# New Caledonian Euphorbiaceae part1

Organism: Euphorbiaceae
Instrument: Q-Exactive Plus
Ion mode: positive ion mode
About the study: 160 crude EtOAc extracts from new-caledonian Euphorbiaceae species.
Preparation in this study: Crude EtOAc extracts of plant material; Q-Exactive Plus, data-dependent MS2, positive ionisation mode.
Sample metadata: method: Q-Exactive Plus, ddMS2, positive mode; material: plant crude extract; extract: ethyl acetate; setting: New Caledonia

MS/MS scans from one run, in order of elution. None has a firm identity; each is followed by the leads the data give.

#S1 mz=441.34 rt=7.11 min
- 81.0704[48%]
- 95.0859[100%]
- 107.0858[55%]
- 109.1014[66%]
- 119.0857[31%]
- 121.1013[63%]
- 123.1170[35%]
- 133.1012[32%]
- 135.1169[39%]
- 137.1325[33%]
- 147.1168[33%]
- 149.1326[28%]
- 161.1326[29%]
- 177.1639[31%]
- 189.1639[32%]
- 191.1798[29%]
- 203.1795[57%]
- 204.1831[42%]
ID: Small ions: 161.1326 C12H17+, 149.1326 C11H17+, 137.1325 C10H17+, 119.0857 C9H11+, 109.1014 C8H13+, 107.0858 C8H11+, 95.0859 C7H11+, 81.0704 C6H9+. Formula: undetermined. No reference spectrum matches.

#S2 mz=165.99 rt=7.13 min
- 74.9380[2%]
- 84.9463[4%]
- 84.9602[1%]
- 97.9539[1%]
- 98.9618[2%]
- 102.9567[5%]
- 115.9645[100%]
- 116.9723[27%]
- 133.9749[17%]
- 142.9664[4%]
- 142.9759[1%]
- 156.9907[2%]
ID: Likely inorganic or metal-containing ion.

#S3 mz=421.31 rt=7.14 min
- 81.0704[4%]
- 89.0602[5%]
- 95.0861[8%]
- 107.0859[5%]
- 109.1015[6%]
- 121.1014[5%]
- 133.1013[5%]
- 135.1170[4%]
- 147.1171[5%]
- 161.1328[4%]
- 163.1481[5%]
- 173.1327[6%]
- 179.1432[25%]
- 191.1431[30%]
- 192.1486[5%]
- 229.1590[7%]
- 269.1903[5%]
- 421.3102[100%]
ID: Small ions: 173.1327 C13H17+, 163.1481 C12H19+, 161.1328 C12H17+, 109.1015 C8H13+, 107.0859 C8H11+, 95.0861 C7H11+, 89.0602 C4H9O2+, 81.0704 C6H9+. Formula: undetermined. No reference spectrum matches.
